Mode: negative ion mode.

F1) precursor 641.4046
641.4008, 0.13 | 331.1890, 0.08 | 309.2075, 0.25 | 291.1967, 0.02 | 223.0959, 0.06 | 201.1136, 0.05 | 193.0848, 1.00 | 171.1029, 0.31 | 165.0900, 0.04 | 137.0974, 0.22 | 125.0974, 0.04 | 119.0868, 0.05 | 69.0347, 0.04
Low-mass fragments fit 171.1029 C9H15O3-, 137.0974 C9H13O-. Energy setting: 27.5.

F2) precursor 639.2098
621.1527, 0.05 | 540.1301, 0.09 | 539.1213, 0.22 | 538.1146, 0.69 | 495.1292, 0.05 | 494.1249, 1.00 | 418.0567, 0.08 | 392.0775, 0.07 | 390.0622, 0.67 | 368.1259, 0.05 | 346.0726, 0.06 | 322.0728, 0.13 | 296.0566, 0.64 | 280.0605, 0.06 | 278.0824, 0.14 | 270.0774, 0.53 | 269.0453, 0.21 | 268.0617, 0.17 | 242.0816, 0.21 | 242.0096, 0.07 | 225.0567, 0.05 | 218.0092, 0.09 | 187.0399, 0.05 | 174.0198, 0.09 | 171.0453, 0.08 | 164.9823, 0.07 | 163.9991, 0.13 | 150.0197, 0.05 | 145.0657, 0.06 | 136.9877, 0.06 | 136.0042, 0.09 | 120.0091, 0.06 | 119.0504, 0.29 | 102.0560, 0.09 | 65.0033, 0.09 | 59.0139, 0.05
Candidate ion formulas, none certain: C34H31N4O9- (score 0.20, explains 100%). Low-mass fragments fit 102.0560 C4H8NO2-. Energy setting: 27.5.

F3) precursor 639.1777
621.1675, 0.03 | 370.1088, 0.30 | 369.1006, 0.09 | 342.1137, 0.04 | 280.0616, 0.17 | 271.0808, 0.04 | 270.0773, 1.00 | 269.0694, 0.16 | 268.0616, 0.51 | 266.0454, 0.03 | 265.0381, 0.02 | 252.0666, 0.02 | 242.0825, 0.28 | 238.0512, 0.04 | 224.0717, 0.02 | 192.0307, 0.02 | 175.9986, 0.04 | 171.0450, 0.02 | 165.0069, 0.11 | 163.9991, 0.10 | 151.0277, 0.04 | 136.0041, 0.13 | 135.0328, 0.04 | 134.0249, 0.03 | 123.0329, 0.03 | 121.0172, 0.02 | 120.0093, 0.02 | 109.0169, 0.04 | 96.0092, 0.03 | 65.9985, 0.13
Candidate ion formulas, none certain: C38H27N2O8- (score 0.64, explains 97%). The first would be C38H28N2O8 as [M-H]-. Under C38H27N2O8-: assigned ions: 370.1088 C23H16NO4-, 280.0616 C16H10NO4-, 270.0773 C15H12NO4-, 268.0616 C15H10NO4-, 242.0825 C14H12NO3-, 65.9985 C3NO-. Energy setting: 27.5.

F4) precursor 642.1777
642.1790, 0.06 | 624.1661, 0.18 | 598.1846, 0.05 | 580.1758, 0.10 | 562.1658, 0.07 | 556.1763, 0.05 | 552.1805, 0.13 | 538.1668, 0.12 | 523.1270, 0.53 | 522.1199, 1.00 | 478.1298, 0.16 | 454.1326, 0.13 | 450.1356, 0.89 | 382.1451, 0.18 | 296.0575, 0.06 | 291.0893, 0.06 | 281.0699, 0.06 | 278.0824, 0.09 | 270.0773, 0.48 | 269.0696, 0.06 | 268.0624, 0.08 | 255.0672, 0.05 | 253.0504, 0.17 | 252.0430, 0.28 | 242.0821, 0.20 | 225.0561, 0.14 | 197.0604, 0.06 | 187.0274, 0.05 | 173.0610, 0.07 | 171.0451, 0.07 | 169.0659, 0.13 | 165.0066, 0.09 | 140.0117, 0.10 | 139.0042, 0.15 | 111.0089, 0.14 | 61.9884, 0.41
Candidate ion formulas, none certain: C38H28NO9- (score 0.70, explains 96%); C30H34N3O9P2- (score 0.27, explains 100%). Under C38H28NO9-: fragment formulas: 624.1661 C38H26NO8-, 580.1758 C37H26NO6-, 562.1658 C37H24NO5-, 556.1763 C35H26NO6-, 538.1668 C35H24NO5-, 522.1199 C30H20NO8-, 478.1298 C29H20NO6-, 450.1356 C28H20NO5-, 382.1451 C25H20NO3-, 296.0575 C16H10NO5-, 278.0824 C17H12NO3-, 270.0773 C15H12NO4-, 268.0624 C15H10NO4-, 255.0672 C15H11O4-, 253.0504 C15H9O4-, 242.0821 C14H12NO3-, 225.0561 C14H9O3-, 197.0604 C13H9O2-, 173.0610 C11H9O2-, 171.0451 C11H7O2-, 169.0659 C12H9O-, 111.0089 C5H3O3-. Energy setting: 27.5.

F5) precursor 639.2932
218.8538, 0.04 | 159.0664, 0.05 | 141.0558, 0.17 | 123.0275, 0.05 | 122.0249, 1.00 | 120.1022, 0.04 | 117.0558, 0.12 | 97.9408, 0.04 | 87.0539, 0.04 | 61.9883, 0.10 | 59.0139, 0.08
Best ion formula, uncertain: C35H39N6O6-. Estimated probability 0.63. Energy setting: 27.5.
Peak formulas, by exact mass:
- m/z 59.0139 C2H3O2-
- m/z 117.0558 C5H9O3-
- m/z 122.0249 C6H4NO2-
- m/z 141.0558 C7H9O3-
- m/z 159.0664 C7H11O4-

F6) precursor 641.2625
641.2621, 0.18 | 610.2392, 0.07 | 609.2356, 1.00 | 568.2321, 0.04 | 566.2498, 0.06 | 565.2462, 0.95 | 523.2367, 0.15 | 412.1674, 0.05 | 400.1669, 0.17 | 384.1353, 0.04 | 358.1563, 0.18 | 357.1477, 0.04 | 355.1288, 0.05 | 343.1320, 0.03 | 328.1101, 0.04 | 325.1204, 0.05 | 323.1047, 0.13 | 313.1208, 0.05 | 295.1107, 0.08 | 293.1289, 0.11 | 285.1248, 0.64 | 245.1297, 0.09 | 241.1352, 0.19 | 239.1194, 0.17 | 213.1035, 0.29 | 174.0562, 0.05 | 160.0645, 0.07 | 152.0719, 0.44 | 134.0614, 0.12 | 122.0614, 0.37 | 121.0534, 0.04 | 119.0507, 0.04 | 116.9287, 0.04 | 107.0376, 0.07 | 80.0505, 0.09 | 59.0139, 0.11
[M-H]- of C35H38N4O8; a weak lead is Ep-PxB-6, C=CC1=C(C)C(=Cc2[nH]c(C3c4[nH]c(Cc5[nH]c(C=O)c(C)c5CCO)c(C)c4C(=O)C3C(=O)OC)c(CCC(=O)O)c2C)NC1=O or something close to it. Likely class: Tetrapyrroles and derivatives. Estimated probability 0.60. Energy setting: 27.5.
Chance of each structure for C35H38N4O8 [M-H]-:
- 27% Ep-PxB-6, C=CC1=C(C)C(=Cc2[nH]c(C3c4[nH]c(Cc5[nH]c(C=O)c(C)c5CCO)c(C)c4C(=O)C3C(=O)OC)c(CCC(=O)O)c2C)NC1=O
- 73% something else
Peak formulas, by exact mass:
- m/z 59.0139 C2H3O2-
- m/z 80.0505 C5H6N-
- m/z 119.0507 C8H7O-
- m/z 122.0614 C7H8NO-
- m/z 134.0614 C8H8NO-
- m/z 152.0719 C8H10NO2-
- m/z 174.0562 C10H8NO2-
- m/z 213.1035 C13H13N2O-
- m/z 239.1194 C15H15N2O-
- m/z 241.1352 C15H17N2O-
- m/z 245.1297 C14H17N2O2-
- m/z 285.1248 C16H17N2O3-
- m/z 293.1289 C18H17N2O2-
- m/z 313.1208 C17H17N2O4-
- m/z 323.1047 C18H15N2O4-
- m/z 325.1204 C18H17N2O4-
- m/z 358.1563 C22H20N3O2-
- m/z 384.1353 C23H18N3O3-
- m/z 400.1669 C24H22N3O3-
- m/z 412.1674 C25H22N3O3-
- m/z 523.2367 C31H31N4O4- (C4H6O4 lost)
- m/z 565.2462 C33H33N4O5- (C2H4O3 lost)
- m/z 609.2356 C34H33N4O7- (CH4O lost)
- m/z 641.2621 C35H37N4O8- precursor

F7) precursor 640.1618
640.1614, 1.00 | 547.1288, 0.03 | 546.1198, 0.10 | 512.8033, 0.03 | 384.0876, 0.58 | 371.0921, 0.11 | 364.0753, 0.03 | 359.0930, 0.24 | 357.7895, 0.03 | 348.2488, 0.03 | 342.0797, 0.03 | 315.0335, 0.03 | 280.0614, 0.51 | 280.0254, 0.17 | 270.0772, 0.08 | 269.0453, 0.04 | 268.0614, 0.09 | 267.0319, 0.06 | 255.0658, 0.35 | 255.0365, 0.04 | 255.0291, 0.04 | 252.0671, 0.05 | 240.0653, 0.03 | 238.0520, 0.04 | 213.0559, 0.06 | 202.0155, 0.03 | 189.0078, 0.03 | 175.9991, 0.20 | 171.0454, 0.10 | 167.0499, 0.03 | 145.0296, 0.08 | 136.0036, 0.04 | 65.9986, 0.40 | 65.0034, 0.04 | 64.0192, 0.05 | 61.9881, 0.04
Candidate ion formulas, none certain: C38H26NO9- (score 0.28, explains 97%). Low-mass fragments fit 64.0192 C4H2N-. Energy setting: 27.5.

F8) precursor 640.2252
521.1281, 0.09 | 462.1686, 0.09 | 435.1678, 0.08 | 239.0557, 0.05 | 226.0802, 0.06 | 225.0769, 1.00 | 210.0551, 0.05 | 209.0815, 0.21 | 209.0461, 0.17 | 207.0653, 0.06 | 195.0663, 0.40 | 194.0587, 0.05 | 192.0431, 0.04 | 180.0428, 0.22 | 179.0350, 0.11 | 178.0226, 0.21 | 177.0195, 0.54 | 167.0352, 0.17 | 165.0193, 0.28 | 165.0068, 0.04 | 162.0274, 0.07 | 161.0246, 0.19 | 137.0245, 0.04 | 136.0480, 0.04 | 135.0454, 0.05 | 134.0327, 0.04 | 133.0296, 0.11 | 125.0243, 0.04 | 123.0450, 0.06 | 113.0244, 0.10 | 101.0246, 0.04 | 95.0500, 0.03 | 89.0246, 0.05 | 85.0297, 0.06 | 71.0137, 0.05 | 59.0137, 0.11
Low-mass fragments fit 123.0450 C7H7O2-, 113.0244 C5H5O3-, 85.0297 C4H5O2-, 59.0137 C2H3O2-. Energy setting: 27.5.

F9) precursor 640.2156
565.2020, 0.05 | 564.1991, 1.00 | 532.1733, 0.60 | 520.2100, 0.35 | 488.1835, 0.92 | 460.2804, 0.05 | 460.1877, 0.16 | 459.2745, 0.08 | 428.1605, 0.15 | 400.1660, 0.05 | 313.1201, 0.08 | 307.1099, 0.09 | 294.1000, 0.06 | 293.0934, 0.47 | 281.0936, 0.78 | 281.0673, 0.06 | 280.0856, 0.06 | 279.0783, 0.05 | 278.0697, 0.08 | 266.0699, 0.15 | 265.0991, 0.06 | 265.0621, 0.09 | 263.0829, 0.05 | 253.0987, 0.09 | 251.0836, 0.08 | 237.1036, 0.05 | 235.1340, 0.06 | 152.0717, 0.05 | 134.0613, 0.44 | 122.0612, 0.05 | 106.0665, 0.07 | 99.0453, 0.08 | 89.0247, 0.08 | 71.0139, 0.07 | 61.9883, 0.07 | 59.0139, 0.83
Low-mass fragments fit 152.0717 C8H10NO2-, 106.0665 C7H8N-, 99.0453 C5H7O2-, 89.0247 C3H5O3-, 71.0139 C3H3O2-, 59.0139 C2H3O2-. Energy setting: 27.5.

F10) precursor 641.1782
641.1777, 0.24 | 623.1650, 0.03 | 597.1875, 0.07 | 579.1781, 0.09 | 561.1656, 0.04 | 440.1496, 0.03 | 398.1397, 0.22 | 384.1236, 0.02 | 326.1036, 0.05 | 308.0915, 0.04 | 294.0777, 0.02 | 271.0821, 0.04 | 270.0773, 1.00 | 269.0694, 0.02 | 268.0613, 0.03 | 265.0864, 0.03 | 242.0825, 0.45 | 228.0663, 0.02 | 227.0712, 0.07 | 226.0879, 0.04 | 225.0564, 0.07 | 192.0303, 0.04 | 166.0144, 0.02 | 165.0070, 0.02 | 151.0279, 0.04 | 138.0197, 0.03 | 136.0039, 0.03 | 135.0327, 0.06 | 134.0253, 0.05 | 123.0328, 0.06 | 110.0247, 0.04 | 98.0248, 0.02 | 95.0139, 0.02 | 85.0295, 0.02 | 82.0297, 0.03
Candidate ion formulas, none certain: C34H29N2O11- (score 0.24, explains 97%). Energy setting: 27.5.

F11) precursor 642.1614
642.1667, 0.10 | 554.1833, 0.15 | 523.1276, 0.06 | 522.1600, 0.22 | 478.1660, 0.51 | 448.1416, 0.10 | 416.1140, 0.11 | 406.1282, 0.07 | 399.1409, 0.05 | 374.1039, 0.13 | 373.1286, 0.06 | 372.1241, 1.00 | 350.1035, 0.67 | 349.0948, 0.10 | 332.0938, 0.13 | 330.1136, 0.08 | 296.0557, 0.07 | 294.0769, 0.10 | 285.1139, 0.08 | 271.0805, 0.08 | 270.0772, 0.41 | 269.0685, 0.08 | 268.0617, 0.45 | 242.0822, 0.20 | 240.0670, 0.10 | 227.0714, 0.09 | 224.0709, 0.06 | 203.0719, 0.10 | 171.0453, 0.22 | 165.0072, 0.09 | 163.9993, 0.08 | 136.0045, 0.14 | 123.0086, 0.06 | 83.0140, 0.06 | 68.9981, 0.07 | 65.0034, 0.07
Candidate ion formulas, none certain: C34H28NO12- (score 0.69, explains 95%). The first would be C34H29NO12 as [M-H]-. Under C34H28NO12-: fragments: 554.1833 C32H28NO8-, 478.1660 C30H24NO5-, 448.1416 C25H22NO7-, 416.1140 C24H18NO6-, 399.1409 C29H19O2-, 374.1039 C22H16NO5-, 372.1241 C23H18NO4-, 350.1035 C20H16NO5-, 332.0938 C20H14NO4-, 330.1136 C21H16NO3-, 294.0769 C17H12NO4-, 285.1139 C17H17O4-, 270.0772 C15H12NO4-, 268.0617 C15H10NO4-, 242.0822 C14H12NO3-, 240.0670 C14H10NO3-, 227.0714 C14H11O3-, 203.0719 C12H11O3-, 171.0453 C11H7O2-, 83.0140 C4H3O2-, 68.9981 C3HO2-, 65.0034 C4HO-. Energy setting: 27.5.

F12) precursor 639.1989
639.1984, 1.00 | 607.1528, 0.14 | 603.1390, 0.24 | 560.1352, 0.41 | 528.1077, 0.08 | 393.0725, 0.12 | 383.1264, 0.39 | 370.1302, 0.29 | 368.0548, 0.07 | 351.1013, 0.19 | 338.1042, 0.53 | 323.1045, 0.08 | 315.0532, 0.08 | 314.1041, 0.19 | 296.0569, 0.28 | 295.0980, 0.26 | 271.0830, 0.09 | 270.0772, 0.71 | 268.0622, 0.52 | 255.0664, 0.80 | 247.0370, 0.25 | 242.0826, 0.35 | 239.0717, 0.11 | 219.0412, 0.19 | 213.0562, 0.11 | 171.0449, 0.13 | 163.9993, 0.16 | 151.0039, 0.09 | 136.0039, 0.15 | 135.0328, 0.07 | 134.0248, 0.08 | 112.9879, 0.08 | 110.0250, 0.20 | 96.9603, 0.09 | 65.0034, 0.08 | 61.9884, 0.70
Candidate ion formulas, none certain: C35H31N2O10- (score 0.21, explains 89%). Low-mass fragments fit 110.0250 C5H4NO2-. Energy setting: 27.5.

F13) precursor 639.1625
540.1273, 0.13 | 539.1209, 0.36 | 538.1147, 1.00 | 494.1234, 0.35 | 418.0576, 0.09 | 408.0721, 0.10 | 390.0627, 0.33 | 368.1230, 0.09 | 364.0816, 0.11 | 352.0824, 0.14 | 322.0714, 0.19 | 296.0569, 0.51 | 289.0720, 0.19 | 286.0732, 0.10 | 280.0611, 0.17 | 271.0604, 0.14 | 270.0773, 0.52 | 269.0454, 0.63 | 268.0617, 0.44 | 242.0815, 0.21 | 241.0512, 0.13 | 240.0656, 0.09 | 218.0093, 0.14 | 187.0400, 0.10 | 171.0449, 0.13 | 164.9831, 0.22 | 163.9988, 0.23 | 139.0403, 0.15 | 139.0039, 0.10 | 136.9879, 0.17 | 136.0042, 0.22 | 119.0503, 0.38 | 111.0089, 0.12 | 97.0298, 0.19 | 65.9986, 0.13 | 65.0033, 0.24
Low-mass fragments fit 139.0403 C7H7O3-, 111.0089 C5H3O3-, 97.0298 C5H5O2-. Energy setting: 27.5.

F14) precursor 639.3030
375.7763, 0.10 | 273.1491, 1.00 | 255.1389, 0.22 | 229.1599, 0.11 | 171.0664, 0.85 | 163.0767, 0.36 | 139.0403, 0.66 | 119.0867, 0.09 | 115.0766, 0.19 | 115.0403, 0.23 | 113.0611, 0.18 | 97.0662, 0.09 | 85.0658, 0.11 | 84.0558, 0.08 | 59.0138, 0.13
Candidate ion formulas, none certain: C32H47O13- (score 0.78, explains 92%). The first would be C32H48O13 as [M-H]-. Under C32H47O13-: fragment formulas: 273.1491 C17H21O3-, 255.1389 C17H19O2-, 229.1599 C16H21O-, 171.0664 C8H11O4-, 163.0767 C10H11O2-, 139.0403 C7H7O3-, 119.0867 C9H11-, 115.0766 C6H11O2-, 115.0403 C5H7O3-, 113.0611 C6H9O2-, 97.0662 C6H9O-, 85.0658 C5H9O-, 59.0138 C2H3O2-. Energy setting: 27.5.

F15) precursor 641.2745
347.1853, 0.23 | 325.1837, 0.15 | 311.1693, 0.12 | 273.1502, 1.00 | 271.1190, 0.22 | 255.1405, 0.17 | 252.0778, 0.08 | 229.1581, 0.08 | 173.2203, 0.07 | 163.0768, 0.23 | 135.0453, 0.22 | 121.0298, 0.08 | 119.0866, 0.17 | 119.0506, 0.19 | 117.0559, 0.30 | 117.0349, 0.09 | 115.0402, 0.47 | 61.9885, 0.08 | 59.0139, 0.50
Low-mass fragments fit 119.0866 C9H11-, 117.0559 C5H9O3-, 115.0402 C5H7O3-, 59.0139 C2H3O2-. Energy setting: 27.5.

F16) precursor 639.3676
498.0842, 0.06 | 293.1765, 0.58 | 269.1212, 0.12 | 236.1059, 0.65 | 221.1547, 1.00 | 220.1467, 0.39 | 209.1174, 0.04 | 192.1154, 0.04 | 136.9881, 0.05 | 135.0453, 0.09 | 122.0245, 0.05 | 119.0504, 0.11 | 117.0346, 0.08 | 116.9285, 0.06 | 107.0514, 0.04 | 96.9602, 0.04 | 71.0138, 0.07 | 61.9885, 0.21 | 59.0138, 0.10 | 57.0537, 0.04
Low-mass fragments fit 71.0138 C3H3O2-, 59.0138 C2H3O2-. Energy setting: 27.5.

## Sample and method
Species named by the depositors: Scutellaria barbata
MS platform: Q Exactive
Title: Reference metabolome of Scutellaria barbata, several tissues, redundant spectra removed
